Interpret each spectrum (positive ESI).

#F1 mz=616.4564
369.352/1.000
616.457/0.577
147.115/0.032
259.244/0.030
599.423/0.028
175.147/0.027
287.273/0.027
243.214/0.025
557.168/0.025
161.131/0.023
Best ion formula, uncertain: C37H62NO6+. This ion alone may not settle the call. Retention 248 s.
Peaks:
- m/z 616.457 C37H62NO6+ precursor
- m/z 369.352 C27H45+

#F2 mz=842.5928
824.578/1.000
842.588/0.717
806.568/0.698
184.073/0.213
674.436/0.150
Tentatively the lipid PC 38:4;O2 (C46H84NO10P, [M+H]+). This ion alone may not settle the call. Retention 253 s.
Peaks:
- m/z 842.588 C46H85NO10P+ precursor
- m/z 824.578 C46H83NO9P+ (loss of H2O)
- m/z 806.568 C46H81NO8P+ (loss of 2 H2O)
- m/z 184.073 C5H15NO4P+

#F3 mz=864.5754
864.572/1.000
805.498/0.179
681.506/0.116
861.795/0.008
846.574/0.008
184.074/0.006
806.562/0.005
Best ion formula, uncertain: C46H84NNaO10P+. Likely class: Glycerophospholipids. Retention 253 s.
Peaks:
- m/z 864.572 C46H84NNaO10P+ precursor
- m/z 805.498 C43H75NaO10P+ (loss of C3H9N)

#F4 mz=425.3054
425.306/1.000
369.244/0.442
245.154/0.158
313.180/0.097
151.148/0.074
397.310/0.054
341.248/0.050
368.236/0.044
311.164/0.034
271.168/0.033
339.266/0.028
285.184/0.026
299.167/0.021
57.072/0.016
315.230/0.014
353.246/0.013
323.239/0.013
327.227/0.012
Best ion formula, uncertain: C28H41O3+. Retention 257 s.
Peaks:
- m/z 425.306 C28H41O3+ precursor
- m/z 397.310 C27H41O2+ (loss of CO)
- m/z 369.244 C24H33O3+ (loss of C4H8)
- m/z 341.248 C23H33O2+ (loss of C5H8O)
- m/z 313.180 C20H25O3+ (loss of C8H16)
- m/z 311.164 C20H23O3+ (loss of C8H18)
- m/z 285.184 C19H25O2+ (loss of C9H16O)
- m/z 245.154 C16H21O2+ (loss of C12H20O)
- m/z 151.148 C11H19+

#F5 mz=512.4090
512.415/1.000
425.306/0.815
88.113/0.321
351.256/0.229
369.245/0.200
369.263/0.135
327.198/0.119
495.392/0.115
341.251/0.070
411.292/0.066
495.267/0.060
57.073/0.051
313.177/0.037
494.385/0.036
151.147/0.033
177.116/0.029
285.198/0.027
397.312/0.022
Candidate ion formulas, none certain: C33H54NO3+, score 0.62. If right, neutral C33H53NO3, [M+H]+. Assuming C33H54NO3+: fragments: 425.306 C28H41O3+, 411.292 C27H39O3+, 369.245 C24H33O3+, 327.198 C21H27O3+, 88.113 C5H14N+. Retention 257 s.

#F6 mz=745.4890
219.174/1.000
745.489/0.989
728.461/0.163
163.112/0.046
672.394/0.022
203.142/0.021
[M+NH4]+ of C44H61N3O6; best candidate, uncertain: CC(C)(C)c1cc(Cn2c(=O)n(Cc3cc(C(C)(C)C)c(O)c(C(C)(C)C)c3)c(=O)n(Cc3cc(C(C)(C)C)c(O)c(C(C)(C)C)c3)c2=O)ccc1O. Likely class: Benzene and substituted derivatives. Retention 258 s.
Chance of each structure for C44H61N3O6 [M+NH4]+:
- CC(C)(C)c1cc(Cn2c(=O)n(Cc3cc(C(C)(C)C)c(O)c(C(C)(C)C)c3)c(=O)n(Cc3cc(C(C)(C)C)c(O)c(C(C)(C)C)c3)c2=O)ccc1O 0.67
- not listed 0.33
Peaks:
- m/z 745.489 C44H65N4O6+ precursor
- m/z 728.461 C44H62N3O6+ (loss of NH3)
- m/z 219.174 C15H23O+
- m/z 163.112 C11H15O+

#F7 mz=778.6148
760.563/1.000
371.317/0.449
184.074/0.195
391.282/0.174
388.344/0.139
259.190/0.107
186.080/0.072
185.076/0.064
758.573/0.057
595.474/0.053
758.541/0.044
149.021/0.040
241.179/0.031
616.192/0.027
Best ion formula, uncertain: C46H84NO8+. This ion alone may not settle the call. Retention 258 s.

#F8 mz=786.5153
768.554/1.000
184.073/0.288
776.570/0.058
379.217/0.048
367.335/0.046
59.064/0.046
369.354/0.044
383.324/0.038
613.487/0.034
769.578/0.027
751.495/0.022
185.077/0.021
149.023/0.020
Best ion formula, uncertain: C46H68N5O6+. This ion alone may not settle the call. Retention 258 s.

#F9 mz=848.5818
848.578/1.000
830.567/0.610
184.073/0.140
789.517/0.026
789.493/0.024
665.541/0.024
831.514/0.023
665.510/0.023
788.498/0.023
Probably PC 40:7;O, C48H82NO9P, as [M+H]+. A better scan would help confirm this. Retention 259 s.
Peaks:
- m/z 848.578 C48H83NO9P+ precursor
- m/z 830.567 C48H81NO8P+ (loss of H2O)
- m/z 184.073 C9H12O4+•

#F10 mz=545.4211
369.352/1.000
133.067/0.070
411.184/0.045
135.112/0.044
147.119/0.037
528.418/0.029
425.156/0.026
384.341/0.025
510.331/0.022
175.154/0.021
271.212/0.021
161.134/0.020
Best ion formula, uncertain: C34H57O5+. Likely class: Steroids and steroid derivatives. A better scan would help confirm this. Retention 260 s.
Chance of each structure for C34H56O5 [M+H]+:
- CC(C)CCCC(C)C1CCC2C3CC=C4CC(OC(=O)OCC5(C)OOC5(C)C)CCC4(C)C3CCC12C 0.24
- COCCOC(=O)CCC(=O)OC1CCC2(C)C(=CCC3C2CCC2(C)C(C(C)CCCC(C)C)CCC32)C1 0.05
- not listed 0.71
Peaks:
- m/z 369.352 C27H45+ (loss of C7H12O5)

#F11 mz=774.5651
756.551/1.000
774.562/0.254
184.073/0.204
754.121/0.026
Probably PC 34:2;O, C42H80NO9P, as [M+H]+. Retention 261 s.
Peaks:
- m/z 774.562 C42H81NO9P+ precursor
- m/z 756.551 C42H79NO8P+ (loss of H2O)
- m/z 184.073 C5H15NO4P+

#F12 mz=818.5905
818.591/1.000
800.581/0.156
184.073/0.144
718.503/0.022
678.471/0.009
Ion C44H85NO10P+, likely [M+H]+ of C44H84NO10P; structure open. Likely class: Glycerophospholipids. Retention 266 s.
Peaks:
- m/z 818.591 C44H85NO10P+ precursor
- m/z 800.581 C44H83NO9P+ (loss of H2O)
- m/z 718.503 C38H73NO9P+ (loss of C6H12O)
- m/z 678.471 C35H69NO9P+ (loss of C9H16O)
- m/z 184.073 C5H15NO4P+

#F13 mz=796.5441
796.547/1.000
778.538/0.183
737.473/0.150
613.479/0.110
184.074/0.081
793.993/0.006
Best ion formula, uncertain: C44H79NO9P+. Retention 269 s.
Peaks:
- m/z 796.547 C44H79NO9P+ precursor
- m/z 778.538 C44H77NO8P+ (loss of H2O)
- m/z 737.473 C41H70O9P+ (loss of C3H9N)
- m/z 184.074 C5H15NO4P+

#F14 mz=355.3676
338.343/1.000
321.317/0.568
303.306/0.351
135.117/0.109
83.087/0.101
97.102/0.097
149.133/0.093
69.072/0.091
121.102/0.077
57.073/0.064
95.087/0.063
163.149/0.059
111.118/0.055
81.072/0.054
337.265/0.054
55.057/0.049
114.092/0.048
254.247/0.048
Best ion formula, uncertain: C22H47N2O+. Retention 273 s.
Peaks:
- m/z 338.343 C22H44NO+ (loss of NH3)
- m/z 254.247 C16H32NO+ (loss of C6H15N)
- m/z 163.149 C12H19+ (loss of C10H28N2O)
- m/z 149.133 C11H17+
- m/z 135.117 C10H15+
- m/z 121.102 C9H13+
- m/z 114.092 C6H12NO+
- m/z 111.118 C8H15+
- m/z 97.102 C7H13+
- m/z 95.087 C7H11+

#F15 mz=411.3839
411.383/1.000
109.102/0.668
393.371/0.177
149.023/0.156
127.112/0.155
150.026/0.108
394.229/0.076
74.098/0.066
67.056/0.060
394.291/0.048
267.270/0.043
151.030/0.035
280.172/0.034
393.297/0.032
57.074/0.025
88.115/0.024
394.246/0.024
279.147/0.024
Best ion formula, uncertain: C26H51O3+. A better scan would help confirm this. Retention 278 s.
Chance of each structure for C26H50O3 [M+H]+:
- 6-(oxiran-2-yl)hexyl octadecanoate, CCCCCCCCCCCCCCCCCC(=O)OCCCCCCC1CO1 0.07
- 5-(6-oxotridecan-5-yloxy)tridecan-6-one, CCCCCCCC(=O)C(CCCC)OC(CCCC)C(=O)CCCCCCC 0.03
- not listed 0.90
Peaks:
- m/z 411.383 C26H51O3+ precursor
- m/z 267.270 C18H35O+ (loss of C8H16O2)
- m/z 127.112 C8H15O+
- m/z 109.102 C8H13+

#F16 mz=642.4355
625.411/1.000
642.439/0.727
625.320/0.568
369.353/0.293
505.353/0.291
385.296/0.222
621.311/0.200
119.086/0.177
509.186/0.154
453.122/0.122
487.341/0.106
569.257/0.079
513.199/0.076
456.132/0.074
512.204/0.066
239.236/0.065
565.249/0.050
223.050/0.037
Mass differences fit NH3 to 625.411. Low-mass fragments fit 119.086 C9H11+. Retention 281 s.

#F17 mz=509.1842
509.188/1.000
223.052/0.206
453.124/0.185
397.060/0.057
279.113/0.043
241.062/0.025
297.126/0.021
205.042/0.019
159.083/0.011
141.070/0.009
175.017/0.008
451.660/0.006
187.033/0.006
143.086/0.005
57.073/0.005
Likely metal adduct ion. Retention 285 s.

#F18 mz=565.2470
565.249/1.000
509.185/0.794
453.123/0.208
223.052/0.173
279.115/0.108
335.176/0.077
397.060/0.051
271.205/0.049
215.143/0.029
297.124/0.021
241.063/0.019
Best ion formula, uncertain: C29H43O7P2+. Retention 285 s.
Peaks:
- m/z 565.249 C29H43O7P2+ precursor
- m/z 509.185 C25H35O7P2+ (loss of C4H8)
- m/z 453.123 C21H27O7P2+ (loss of C8H16)
- m/z 397.060 C17H19O7P2+ (loss of C12H24)
- m/z 279.115 C15H20O3P+
- m/z 271.205 C19H27O+
- m/z 223.052 C11H12O3P+

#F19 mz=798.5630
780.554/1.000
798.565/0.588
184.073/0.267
Ion C44H81NO9P+, likely [M+H]+ of C44H80NO9P; structure open. Likely class: Glycerophospholipids. Retention 287 s.
Peaks:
- m/z 798.565 C44H81NO9P+ precursor
- m/z 780.554 C44H79NO8P+ (loss of H2O)
- m/z 184.073 C5H15NO4P+

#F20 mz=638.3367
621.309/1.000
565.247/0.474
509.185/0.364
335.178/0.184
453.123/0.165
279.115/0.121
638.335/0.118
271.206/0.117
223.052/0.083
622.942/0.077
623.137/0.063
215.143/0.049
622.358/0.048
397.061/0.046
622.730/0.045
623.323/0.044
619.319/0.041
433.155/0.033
Best ion formula, uncertain: C33H54NO7P2+. Retention 291 s.
Chance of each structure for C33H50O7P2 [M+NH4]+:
- CC(C)(C)c1ccc(OP2OCC3(CO2)COP(=O)(Oc2ccc(C(C)(C)C)cc2C(C)(C)C)OC3)c(C(C)(C)C)c1 0.39
- not listed 0.61
Peaks:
- m/z 638.335 C33H54NO7P2+ precursor
- m/z 621.309 C33H51O7P2+ (loss of NH3)
- m/z 565.247 C29H43O7P2+ (loss of C4H11N)
- m/z 509.185 C25H35O7P2+ (loss of C8H19N)
- m/z 453.123 C21H27O7P2+ (loss of C12H27N)
- m/z 397.061 C17H19O7P2+
- m/z 335.178 C19H28O3P+
- m/z 279.115 C15H20O3P+
- m/z 271.206 C19H27O+
- m/z 223.052 C11H12O3P+
- m/z 215.143 C15H19O+

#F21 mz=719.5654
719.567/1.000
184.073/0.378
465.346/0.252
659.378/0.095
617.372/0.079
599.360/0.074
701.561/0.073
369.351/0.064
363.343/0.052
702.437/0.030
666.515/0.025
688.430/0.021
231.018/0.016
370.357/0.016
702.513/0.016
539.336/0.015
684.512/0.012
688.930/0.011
Best ion formula, uncertain: C39H80N2O7P+. Retention 294 s.
Peaks:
- m/z 719.567 C39H80N2O7P+ precursor
- m/z 701.561 C39H78N2O6P+ (loss of H2O)
- m/z 465.346 C23H50N2O5P+
- m/z 369.351 C27H45+
- m/z 184.073 C5H15NO4P+

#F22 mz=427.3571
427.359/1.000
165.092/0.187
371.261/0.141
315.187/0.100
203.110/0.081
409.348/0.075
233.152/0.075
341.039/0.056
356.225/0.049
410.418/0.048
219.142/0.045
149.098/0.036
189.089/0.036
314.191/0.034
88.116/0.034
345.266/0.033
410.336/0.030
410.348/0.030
Best ion formula, uncertain: C29H47O2+. Retention 298 s.

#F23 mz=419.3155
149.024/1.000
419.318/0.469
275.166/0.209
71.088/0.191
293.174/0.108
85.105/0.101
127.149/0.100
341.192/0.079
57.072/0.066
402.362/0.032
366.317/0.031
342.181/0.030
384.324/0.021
Tentatively Diisononyl phthalate, CC(C)CCCCCCOC(=O)c1ccccc1C(=O)OCCCCCCC(C)C or a related isomer (C26H42O4, [M+H]+). Likely class: Benzene and substituted derivatives. Retention 301 s.
Chance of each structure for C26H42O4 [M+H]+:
- Diisononyl phthalate, CC(C)CCCCCCOC(=O)c1ccccc1C(=O)OCCCCCCC(C)C 0.60
- Bis(3,5,5-trimethylhexyl) phthalate, CC(CCOC(=O)c1ccccc1C(=O)OCCC(C)CC(C)(C)C)CC(C)(C)C 0.08
- not listed 0.32
Peaks:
- m/z 419.318 C26H43O4+ precursor
- m/z 293.174 C17H25O4+ (loss of C9H18)
- m/z 275.166 C17H23O3+ (loss of C9H20O)
- m/z 149.024 C8H5O3+
- m/z 127.149 C9H19+

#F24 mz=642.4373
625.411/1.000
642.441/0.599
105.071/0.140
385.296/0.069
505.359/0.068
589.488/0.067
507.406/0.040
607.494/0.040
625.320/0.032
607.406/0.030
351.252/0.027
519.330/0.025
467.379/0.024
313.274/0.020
Best ion formula, uncertain: C38H60NO7+. Retention 302 s.
Chance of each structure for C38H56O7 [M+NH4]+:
- CCCCCCCCCCCCCCCC(=O)OCC(O)C1OC(c2ccc(C)cc2)OC2COC(c3ccc(C)cc3)OC21 (in silico) 0.10
- not listed 0.90
Peaks:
- m/z 642.441 C38H60NO7+ precursor
- m/z 625.411 C38H57O7+ (loss of NH3)
- m/z 507.406 C31H55O5+ (loss of C7H5NO2)
- m/z 385.296 C22H41O5+
- m/z 105.071 C8H9+

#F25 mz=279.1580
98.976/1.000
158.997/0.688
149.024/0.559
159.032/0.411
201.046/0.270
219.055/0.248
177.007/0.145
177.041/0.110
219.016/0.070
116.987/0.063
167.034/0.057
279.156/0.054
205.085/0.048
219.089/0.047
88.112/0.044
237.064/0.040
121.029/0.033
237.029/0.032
Reads as calcium adduct ion (CaC10H27N2O4+). Retention 306 s.

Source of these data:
Organism or sample type: Rattus norvegicus
Material: plasma
Genotype: high capacity runner
Method: reversed phase LC-QTOF
Treatment: caloric restriction 40%
Feeding state: Fed
Time: 52 weeks of diet
Project: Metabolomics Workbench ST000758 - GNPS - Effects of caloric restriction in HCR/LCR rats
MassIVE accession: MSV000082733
